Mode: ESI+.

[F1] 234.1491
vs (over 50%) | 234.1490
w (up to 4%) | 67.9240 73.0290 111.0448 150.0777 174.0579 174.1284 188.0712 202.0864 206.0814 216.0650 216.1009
Ion formula probably C14H20NO2+. Observed at 1.9 min.

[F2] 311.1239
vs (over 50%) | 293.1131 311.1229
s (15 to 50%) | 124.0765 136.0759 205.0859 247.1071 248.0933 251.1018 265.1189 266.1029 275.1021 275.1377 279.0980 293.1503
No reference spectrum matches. No formula scored well. Losses from the precursor: H2O to 293.1131, CH4O to 279.0980, CH3NO to 266.1029, CH2O2 to 265.1189. Low-mass fragments fit 136.0759 C8H10NO+, 124.0765 C7H10NO+. Often a marker: 136.0759 (tyrosine immonium); isomers are possible. Observed at 1.9 min.

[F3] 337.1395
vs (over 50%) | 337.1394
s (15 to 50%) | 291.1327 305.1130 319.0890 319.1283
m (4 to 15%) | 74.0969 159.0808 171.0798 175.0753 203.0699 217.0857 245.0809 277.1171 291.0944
Ion formula probably C16H21N2O6+. A better scan would help confirm this. Observed at 1.9 min.

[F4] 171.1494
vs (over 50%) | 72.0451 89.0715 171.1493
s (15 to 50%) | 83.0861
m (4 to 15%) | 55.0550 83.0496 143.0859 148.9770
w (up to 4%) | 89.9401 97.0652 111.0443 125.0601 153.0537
C9H19N2O+; most likely C9H18N2O as [M+H]+. No structure assigned. Estimated probability 0.89. Observed at 1.9 min.
Ranked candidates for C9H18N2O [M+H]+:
3-Cyclohexyl-1,1-dimethylurea, CN(C)C(=O)NC1CCCCC1 14%
none of these 86%
Assigned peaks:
m/z 171.1493 C9H19N2O+ precursor
m/z 89.0715 C3H9N2O+ (loss of C6H10)
m/z 83.0861 C6H11+ (loss of C3H8N2O)
m/z 83.0496 C5H7O+ (loss of C4H12N2)
m/z 72.0451 C3H6NO+ (loss of C6H13N)
m/z 55.0550 C4H7+

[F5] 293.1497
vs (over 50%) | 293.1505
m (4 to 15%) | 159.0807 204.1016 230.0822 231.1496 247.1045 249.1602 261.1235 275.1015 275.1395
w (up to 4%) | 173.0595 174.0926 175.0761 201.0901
C15H21N2O4+; most likely C15H20N2O4 as [M+H]+. No structure assigned. Estimated probability 0.81. Observed at 1.9 min.
Assigned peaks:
m/z 293.1505 C15H21N2O4+ precursor
m/z 275.1395 C15H19N2O3+ (loss of H2O)
m/z 261.1235 C14H17N2O3+ (loss of CH4O)
m/z 249.1602 C14H21N2O2+ (loss of CO2)
m/z 231.1496 C14H19N2O+ (loss of CH2O3)
m/z 230.0822 C13H12NO3+ (loss of C2H9NO)
m/z 175.0761 C11H11O2+
m/z 174.0926 C11H12NO+
m/z 173.0595 C11H9O2+
m/z 159.0807 C11H11O+

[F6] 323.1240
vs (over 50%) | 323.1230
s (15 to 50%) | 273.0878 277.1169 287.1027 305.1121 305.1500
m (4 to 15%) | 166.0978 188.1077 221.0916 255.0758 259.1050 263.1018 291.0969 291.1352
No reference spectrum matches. No formula scored well. Losses from the precursor: 2 H2O to 287.1027. Low-mass fragments fit 166.0978 C8H12N3O+. Observed at 1.9 min.

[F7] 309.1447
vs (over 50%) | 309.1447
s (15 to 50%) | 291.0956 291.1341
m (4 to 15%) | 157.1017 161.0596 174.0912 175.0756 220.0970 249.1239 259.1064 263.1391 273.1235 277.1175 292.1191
Ion formula probably C15H21N2O5+. Estimated probability 0.82. Observed at 2.0 min.
Assigned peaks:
m/z 309.1447 C15H21N2O5+ precursor
m/z 292.1191 C15H18NO5+ (loss of NH3)
m/z 291.1341 C15H19N2O4+ (loss of H2O)
m/z 273.1235 C15H17N2O3+ (loss of 2 H2O)
m/z 263.1391 C14H19N2O3+ (loss of CH2O2)
m/z 249.1239 C13H17N2O3+ (loss of C2H4O2)
m/z 220.0970 C12H14NO3+ (loss of C3H7NO2)
m/z 175.0756 C11H11O2+
m/z 174.0912 C11H12NO+
m/z 161.0596 C10H9O2+
m/z 157.1017 C12H13+

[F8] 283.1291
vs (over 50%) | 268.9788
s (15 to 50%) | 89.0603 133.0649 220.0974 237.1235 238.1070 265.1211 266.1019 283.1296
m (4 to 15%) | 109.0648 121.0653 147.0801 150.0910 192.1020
Composition C13H19N2O5+; not identified further. This ion alone may not settle the call. Observed at 2.0 min.

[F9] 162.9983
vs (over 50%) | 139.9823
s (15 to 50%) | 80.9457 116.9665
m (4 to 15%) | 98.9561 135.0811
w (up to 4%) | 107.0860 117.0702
Reads as inorganic or metal-containing ion. Estimated probability 0.80. Observed at 2.0 min.

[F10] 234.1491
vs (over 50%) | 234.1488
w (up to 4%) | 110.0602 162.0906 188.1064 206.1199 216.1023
Composition C14H20NO2+; not identified further. Observed at 2.0 min.

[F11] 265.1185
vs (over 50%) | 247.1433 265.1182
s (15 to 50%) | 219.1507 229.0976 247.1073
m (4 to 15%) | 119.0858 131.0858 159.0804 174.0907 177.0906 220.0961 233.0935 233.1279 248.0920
Composition C13H17N2O4+; not identified further. A better scan would help confirm this. Observed at 2.0 min.

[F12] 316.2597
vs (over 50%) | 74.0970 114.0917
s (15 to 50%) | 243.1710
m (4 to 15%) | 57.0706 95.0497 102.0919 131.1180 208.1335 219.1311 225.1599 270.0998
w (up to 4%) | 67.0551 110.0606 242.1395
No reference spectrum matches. Formula candidates: C16H34N3O3+ (57% of fragment height). Top candidate: [M+H]+ of C16H33N3O3. Assuming C16H34N3O3+: main product ions: 243.1710 C12H23N2O3+, 131.1180 C6H15N2O+, 114.0917 C6H12NO+, 102.0919 C5H12NO+, 95.0497 C6H7O+, 74.0970 C4H12N+, 57.0706 C4H9+. Observed at 2.0 min.

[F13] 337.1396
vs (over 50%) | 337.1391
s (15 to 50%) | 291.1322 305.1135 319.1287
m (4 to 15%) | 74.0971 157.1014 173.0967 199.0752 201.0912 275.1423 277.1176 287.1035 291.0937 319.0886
C16H21N2O6+; most likely C16H20N2O6 as [M+H]+. No structure assigned. Estimated probability 0.81. Observed at 2.0 min.
Assigned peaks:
m/z 337.1391 C16H21N2O6+ precursor
m/z 305.1135 C15H17N2O5+ (loss of CH4O)
m/z 287.1035 C15H15N2O4+ (loss of CH6O2)
m/z 201.0912 C13H13O2+
m/z 199.0752 C13H11O2+
m/z 173.0967 C12H13O+
m/z 157.1014 C12H13+
m/z 74.0971 C4H12N+

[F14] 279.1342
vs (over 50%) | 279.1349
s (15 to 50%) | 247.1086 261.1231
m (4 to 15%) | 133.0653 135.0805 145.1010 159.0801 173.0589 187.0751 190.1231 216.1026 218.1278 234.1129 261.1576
Ion formula probably C14H19N2O4+. A better scan would help confirm this. Estimated probability 0.85. Observed at 2.0 min.
Ranked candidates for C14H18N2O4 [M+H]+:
alpha-ribazole, Cc1cc2ncn(C3OC(CO)C(O)C3O)c2cc1C 17%
C=CCC1(C(C)C#CC(C)O)C(=O)NC(=O)N(C)C1=O 4%
none of these 79%
Assigned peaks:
m/z 279.1349 C14H19N2O4+ precursor
m/z 247.1086 C13H15N2O3+ (loss of CH4O)
m/z 234.1129 C13H16NO3+ (loss of CH3NO)
m/z 216.1026 C13H14NO2+ (loss of CH5NO2)
m/z 190.1231 C12H16NO+ (loss of C2H3NO3)
m/z 187.0751 C12H11O2+ (loss of C2H8N2O2)
m/z 159.0801 C11H11O+
m/z 145.1010 C11H13+
m/z 135.0805 C9H11O+
m/z 133.0653 C9H9O+

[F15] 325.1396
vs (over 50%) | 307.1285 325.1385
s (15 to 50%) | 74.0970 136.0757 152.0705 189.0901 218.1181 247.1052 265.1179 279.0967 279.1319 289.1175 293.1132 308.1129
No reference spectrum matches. No formula scored well. Losses from the precursor: NH3 to 308.1129, CH4O to 293.1132. Low-mass fragments fit 74.0970 C4H12N+. Observed at 2.0 min.

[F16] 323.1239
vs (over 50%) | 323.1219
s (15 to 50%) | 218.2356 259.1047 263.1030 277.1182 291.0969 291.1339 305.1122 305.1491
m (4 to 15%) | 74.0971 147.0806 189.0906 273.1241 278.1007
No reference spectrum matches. No formula scored well. Losses from the precursor: CH2O2 to 277.1182, C2H4O2 to 263.1030. Low-mass fragments fit 147.0806 C10H11O+, 74.0971 C4H12N+. Observed at 2.0 min.

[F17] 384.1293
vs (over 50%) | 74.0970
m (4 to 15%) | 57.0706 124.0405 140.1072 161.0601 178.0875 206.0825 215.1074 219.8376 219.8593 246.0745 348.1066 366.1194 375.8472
Composition C17H22NO9+; not identified further. A better scan would help confirm this. Estimated probability 0.92. Observed at 2.0 min.
Assigned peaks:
m/z 366.1194 C17H20NO8+ (loss of H2O)
m/z 215.1074 C14H15O2+
m/z 206.0825 C11H12NO3+
m/z 178.0875 C10H12NO2+
m/z 161.0601 C10H9O2+
m/z 140.1072 C8H14NO+
m/z 124.0405 C6H6NO2+
m/z 74.0970 C4H12N+
m/z 57.0706 C4H9+

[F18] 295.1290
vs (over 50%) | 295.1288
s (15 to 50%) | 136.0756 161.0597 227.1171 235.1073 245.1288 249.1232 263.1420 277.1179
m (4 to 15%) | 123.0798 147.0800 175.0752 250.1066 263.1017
Composition C14H19N2O5+; not identified further. A better scan would help confirm this. Observed at 2.0 min.

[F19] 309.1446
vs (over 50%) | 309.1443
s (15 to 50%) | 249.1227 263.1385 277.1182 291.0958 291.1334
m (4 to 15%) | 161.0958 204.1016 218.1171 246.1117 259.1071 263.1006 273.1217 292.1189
Composition C15H21N2O5+; not identified further. A better scan would help confirm this. Observed at 2.1 min.

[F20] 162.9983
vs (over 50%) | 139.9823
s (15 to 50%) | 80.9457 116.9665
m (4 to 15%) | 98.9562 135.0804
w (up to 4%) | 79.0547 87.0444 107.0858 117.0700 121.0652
Reads as inorganic or metal-containing ion. Estimated probability 0.80. Observed at 2.1 min.

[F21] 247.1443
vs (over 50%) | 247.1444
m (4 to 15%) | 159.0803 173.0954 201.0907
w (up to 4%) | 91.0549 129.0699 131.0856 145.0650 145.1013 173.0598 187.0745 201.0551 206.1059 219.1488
Ion formula probably C14H19N2O2+. May be an in-source fragment. Estimated probability 0.74. Observed at 2.1 min.
Assigned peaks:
m/z 247.1444 C14H19N2O2+ precursor
m/z 206.1059 C11H14N2O2+•
m/z 173.0598 C11H9O2+ (loss of C3H10N2)
m/z 159.0803 C11H11O+ (loss of C3H8N2O)
m/z 145.1013 C11H13+
m/z 145.0650 C10H9O+
m/z 131.0856 C10H11+
m/z 129.0699 C10H9+
m/z 91.0549 C7H7+

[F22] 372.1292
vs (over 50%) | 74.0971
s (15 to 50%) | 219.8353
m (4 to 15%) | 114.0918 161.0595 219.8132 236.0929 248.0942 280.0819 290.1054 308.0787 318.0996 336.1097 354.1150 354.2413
Ion formula probably C16H22NO9+. A better scan would help confirm this. Estimated probability 0.88. Observed at 2.1 min.
Assigned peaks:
m/z 336.1097 C16H18NO7+ (loss of 2 H2O)
m/z 280.0819 C13H14NO6+ (loss of C3H8O3)
m/z 236.0929 C12H14NO4+
m/z 161.0595 C10H9O2+
m/z 114.0918 C6H12NO+
m/z 74.0971 C4H12N+

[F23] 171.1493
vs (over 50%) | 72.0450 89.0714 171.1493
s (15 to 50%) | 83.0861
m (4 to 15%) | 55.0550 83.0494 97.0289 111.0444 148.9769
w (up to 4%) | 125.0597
C9H19N2O+; most likely C9H18N2O as [M+H]+. No structure assigned. Estimated probability 0.89. Observed at 2.1 min.
Ranked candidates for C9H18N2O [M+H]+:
3-Cyclohexyl-1,1-dimethylurea, CN(C)C(=O)NC1CCCCC1 14%
none of these 86%
Assigned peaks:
m/z 171.1493 C9H19N2O+ precursor
m/z 89.0714 C3H9N2O+ (loss of C6H10)
m/z 83.0861 C6H11+ (loss of C3H8N2O)
m/z 83.0494 C5H7O+ (loss of C4H12N2)
m/z 72.0450 C3H6NO+ (loss of C6H13N)
m/z 55.0550 C4H7+

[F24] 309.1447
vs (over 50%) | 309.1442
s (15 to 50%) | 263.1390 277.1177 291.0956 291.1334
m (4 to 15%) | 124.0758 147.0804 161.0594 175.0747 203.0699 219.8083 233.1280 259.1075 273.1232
Composition C15H21N2O5+; not identified further. A better scan would help confirm this. Observed at 2.2 min.

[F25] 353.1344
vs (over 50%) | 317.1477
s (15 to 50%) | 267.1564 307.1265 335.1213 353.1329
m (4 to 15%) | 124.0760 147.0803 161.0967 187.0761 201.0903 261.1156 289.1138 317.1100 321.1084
Ion formula probably C16H21N2O7+. A better scan would help confirm this. Observed at 2.2 min.

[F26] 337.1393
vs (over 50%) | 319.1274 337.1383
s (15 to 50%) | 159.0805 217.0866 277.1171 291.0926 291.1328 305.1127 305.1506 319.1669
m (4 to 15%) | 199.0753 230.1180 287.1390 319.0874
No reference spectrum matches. No formula scored well. Observed at 2.2 min.

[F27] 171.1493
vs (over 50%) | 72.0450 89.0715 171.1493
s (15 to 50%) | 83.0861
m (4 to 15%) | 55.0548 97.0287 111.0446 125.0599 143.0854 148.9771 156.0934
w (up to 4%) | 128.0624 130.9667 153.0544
C9H19N2O+; most likely C9H18N2O as [M+H]+. No structure assigned. Estimated probability 0.88. Observed at 2.2 min.
Ranked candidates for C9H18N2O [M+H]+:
3-Cyclohexyl-1,1-dimethylurea, CN(C)C(=O)NC1CCCCC1 14%
none of these 86%
Assigned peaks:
m/z 171.1493 C9H19N2O+ precursor
m/z 89.0715 C3H9N2O+ (loss of C6H10)
m/z 83.0861 C6H11+ (loss of C3H8N2O)
m/z 72.0450 C3H6NO+ (loss of C6H13N)
m/z 55.0548 C4H7+

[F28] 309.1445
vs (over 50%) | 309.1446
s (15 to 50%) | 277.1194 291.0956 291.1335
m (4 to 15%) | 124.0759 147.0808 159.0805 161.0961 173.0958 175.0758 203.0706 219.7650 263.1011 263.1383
Ion formula probably C15H21N2O5+. Estimated probability 0.82. Observed at 2.2 min.
Assigned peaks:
m/z 309.1446 C15H21N2O5+ precursor
m/z 277.1194 C14H17N2O4+ (loss of CH4O)
m/z 203.0706 C12H11O3+
m/z 175.0758 C11H11O2+
m/z 173.0958 C12H13O+
m/z 161.0961 C11H13O+
m/z 159.0805 C11H11O+
m/z 147.0808 C10H11O+
m/z 124.0759 C7H10NO+

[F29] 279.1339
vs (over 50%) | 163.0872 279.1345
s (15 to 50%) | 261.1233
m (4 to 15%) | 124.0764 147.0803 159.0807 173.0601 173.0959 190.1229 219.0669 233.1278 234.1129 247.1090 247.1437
Ion formula probably C14H19N2O4+. Estimated probability 0.76. Observed at 2.3 min.
Assigned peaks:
m/z 279.1345 C14H19N2O4+ precursor
m/z 247.1090 C13H15N2O3+ (loss of CH4O)
m/z 234.1129 C13H16NO3+ (loss of CH3NO)
m/z 219.0669 C12H11O4+ (loss of C2H8N2)
m/z 190.1229 C12H16NO+ (loss of C2H3NO3)
m/z 173.0959 C12H13O+
m/z 173.0601 C11H9O2+
m/z 163.0872 C9H11N2O+
m/z 159.0807 C11H11O+
m/z 147.0803 C10H11O+
m/z 124.0764 C7H10NO+

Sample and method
Source given for the study: environmental samples
Mass spectrometer: Q Exactive HF
Preparation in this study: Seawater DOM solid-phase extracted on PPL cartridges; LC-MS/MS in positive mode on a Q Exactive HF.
Material: seawater dissolved organic matter
Setting: ocean cast 43
Method: LC-MS/MS positive mode, Q Exactive HF
Extract: PPL solid-phase extraction
Study: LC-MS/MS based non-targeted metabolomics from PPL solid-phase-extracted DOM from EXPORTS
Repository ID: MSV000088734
